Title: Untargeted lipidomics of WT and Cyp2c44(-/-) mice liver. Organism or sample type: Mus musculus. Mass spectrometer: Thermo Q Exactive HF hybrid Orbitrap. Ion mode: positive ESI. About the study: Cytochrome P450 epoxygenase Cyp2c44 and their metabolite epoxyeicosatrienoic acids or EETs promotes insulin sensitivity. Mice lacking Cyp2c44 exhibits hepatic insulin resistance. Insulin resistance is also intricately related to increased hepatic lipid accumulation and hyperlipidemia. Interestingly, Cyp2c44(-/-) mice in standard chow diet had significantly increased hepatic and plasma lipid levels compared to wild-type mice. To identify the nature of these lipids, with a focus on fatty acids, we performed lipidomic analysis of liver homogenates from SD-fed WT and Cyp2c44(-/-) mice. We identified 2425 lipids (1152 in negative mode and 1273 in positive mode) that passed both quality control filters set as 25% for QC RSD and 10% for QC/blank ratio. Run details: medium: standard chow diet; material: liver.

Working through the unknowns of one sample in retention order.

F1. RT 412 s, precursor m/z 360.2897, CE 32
67.0542/725 (C5H7+)
81.0699/993 (C6H9+)
91.0541/894 (C7H7+)
93.0697/999 (C7H9+)
95.0853/958 (C7H11+)
105.0698/713 (C8H9+)
109.1011/637 (C8H13+)
119.0852/831 (C9H11+)
121.1007/663
131.0854/727 (C10H11+)
Call: Tentative composition C23H38NO2+.

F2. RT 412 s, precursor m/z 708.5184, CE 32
60.0808/43 (C3H10N+)
86.0963/175 (C5H12N+)
124.9995/100 (C2H6O4P+)
184.0728/999 (C5H15NO4P+)
708.5190/343 (precursor)
Call: Tentative composition C37H75NO9P+. Likely class: Glycerophospholipids.
Possible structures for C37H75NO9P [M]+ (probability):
  CCCCCCCCCCCCCCCC(=O)OCC(COP(=O)(O)OCC[N+](C)(C)C)OC(=O)CCCCCCCCCCCOC, p=0.09
  not listed, p=0.91

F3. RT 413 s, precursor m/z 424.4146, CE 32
55.0543/120 (C4H7+)
69.0698/196 (C5H9+)
81.0698/102 (C6H9+)
83.0854/157 (C6H11+)
95.0854/98 (C7H11+)
97.1010/98 (C7H13+)
109.0646/122 (C7H9O+)
151.0751/248
365.3409/395 (C24H45O2+ (C3H9N lost))
424.4144/999 (precursor)
Call: Ion C27H54NO2+, likely [M]+ of C27H54NO2; structure open.

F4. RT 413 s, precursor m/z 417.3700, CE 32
69.0697/24 (C5H9+)
81.0699/15 (C6H9+)
95.0855/27 (C7H11+)
97.0648/17 (C6H9O+)
109.1010/54 (C8H13+)
121.1007/12
123.0800/15
123.1165/19
135.0802/22
417.3698/999 (precursor)
Call: Ion C26H50NaO2+, likely [M+Na]+ of C26H50O2; structure open. Another ion of the same compound would help confirm this.

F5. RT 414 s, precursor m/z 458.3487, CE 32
57.0700/909 (C4H9+)
71.0854/756 (C5H11+)
81.0698/637 (C6H9+)
85.0283/999 (C4H5O2+)
95.0491/903 (C6H7O+)
95.0854/736 (C7H11+)
97.0647/616 (C6H9O+)
111.0439/740 (C6H7O2+)
125.0596/646 (C7H9O2+)
167.0699/657 (C9H11O3+)
Call: The ion is C25H48NO6+. This scan alone may not settle the call.

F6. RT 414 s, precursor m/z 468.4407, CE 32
69.0698/324 (C5H9+)
81.0697/206 (C6H9+)
83.0853/270 (C6H11+)
85.0282/999 (C4H5O2+)
95.0853/260 (C7H11+)
109.1010/326 (C8H13+)
123.1165/206
151.0751/349 (C9H11O2+)
433.4031/292 (C29H53O2+ (H2O + NH3 lost))
451.4120/291 (C29H55O3+ (NH3 lost))
Call: Ion C29H58NO3+, likely [M+NH4]+ of C29H54O3; structure open. This scan alone may not settle the call. The spectrum may be mixed.

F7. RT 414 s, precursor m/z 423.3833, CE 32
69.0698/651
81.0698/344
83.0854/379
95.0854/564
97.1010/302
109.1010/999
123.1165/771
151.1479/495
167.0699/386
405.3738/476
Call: Precursor loses H2O to 405.3738. Small ions: 151.1479 C11H19+, 109.1010 C8H13+, 97.1010 C7H13+, 95.0854 C7H11+, 83.0854 C6H11+, 81.0698 C6H9+, 69.0698 C5H9+.

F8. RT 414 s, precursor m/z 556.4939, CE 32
57.0700/576 (C4H9+)
69.0698/898 (C5H9+)
71.0854/442 (C5H11+)
81.0698/470 (C6H9+)
83.0854/609 (C6H11+)
95.0854/638 (C7H11+)
97.1011/520 (C7H13+)
109.1010/999 (C8H13+)
123.1166/427
155.1064/417 (C9H15O2+)
Call: Tentative composition C33H66NO5+.

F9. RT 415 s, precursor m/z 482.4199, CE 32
57.0700/160 (C4H9+)
69.0698/199 (C5H9+)
83.0854/151 (C6H11+)
85.0283/767 (C4H5O2+)
95.0853/209 (C7H11+)
109.1009/262 (C8H13+)
341.3045/513 (C21H41O3+)
447.4206/164
465.4300/408
482.4183/999 (precursor)
Call: The ion is C29H56NO4+. Likely class: Fatty Acyls. This scan alone may not settle the call. The spectrum may be mixed.

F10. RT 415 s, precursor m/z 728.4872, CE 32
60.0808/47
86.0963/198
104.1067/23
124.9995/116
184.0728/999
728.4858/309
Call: Candidate ion formulas, none certain: C39H71NO9P+ (100% of fragment height). If right, neutral C39H70NO9P, [M+H]+. Assuming C39H71NO9P+: assigned ions: 184.0728 C5H15NO4P+, 124.9995 C2H6O4P+, 86.0963 C5H12N+, 60.0808 C3H10N+.

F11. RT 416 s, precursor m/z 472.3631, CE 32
57.0699/85 (C4H9+)
67.0542/59 (C5H7+)
71.0854/56 (C5H11+)
81.0697/261 (C6H9+)
95.0490/999 (C6H7O+)
95.0854/75 (C7H11+)
109.0646/589 (C7H9O+)
109.1009/50 (C8H13+)
135.0801/194 (C9H11O+)
151.0751/302 (C9H11O2+)
Call: Ion C26H50NO6+, likely [M+NH4]+ of C26H46O6; structure open.

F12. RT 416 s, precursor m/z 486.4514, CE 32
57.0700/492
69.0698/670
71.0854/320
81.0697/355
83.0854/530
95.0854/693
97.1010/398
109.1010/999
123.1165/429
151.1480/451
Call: Candidate ion formulas, none certain: C29H60NO4+ (100% of fragment height). Assuming C29H60NO4+: fragment formulas: 151.1480 C11H19+, 109.1010 C8H13+, 97.1010 C7H13+, 95.0854 C7H11+, 83.0854 C6H11+, 81.0697 C6H9+, 71.0854 C5H11+, 69.0698 C5H9+, 57.0700 C4H9+.

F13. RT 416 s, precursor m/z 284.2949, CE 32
57.0699/17 (C4H9+)
71.0703/8
71.0754/5
71.0853/9 (C5H11+)
72.0442/14 (C3H6NO+)
102.0912/12 (C5H12NO+)
116.1067/19 (C6H14NO+)
130.1225/8 (C7H16NO+)
284.2942/999 (precursor)
Call: Tentatively N,N-dimethylhexadecanamide, CCCCCCCCCCCCCCCC(=O)N(C)C or a related isomer (C18H37NO, [M+H]+). Likely class: Fatty Acyls.
Possible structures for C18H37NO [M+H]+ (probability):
  N,N-dimethylhexadecanamide, CCCCCCCCCCCCCCCC(=O)N(C)C, p=0.60
  not listed, p=0.40

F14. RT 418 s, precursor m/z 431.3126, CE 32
109.1011/5 (C8H13+)
123.1161/5
431.3122/999 (precursor)
Call: Ion C25H44NaO4+, likely [M+Na]+ of C25H44O4; structure open. Another ion of the same compound would help confirm this.

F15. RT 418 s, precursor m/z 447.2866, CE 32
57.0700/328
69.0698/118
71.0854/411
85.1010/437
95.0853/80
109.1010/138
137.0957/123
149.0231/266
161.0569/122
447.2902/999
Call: Candidate ion formulas, none certain: C25H39N2O5+ (92% of fragment height); C30H39O3+ (92% of fragment height). Small ions: 109.1010 C8H13+, 95.0853 C7H11+, 85.1010 C6H13+, 71.0854 C5H11+, 69.0698 C5H9+, 57.0700 C4H9+. The spectrum may be mixed.
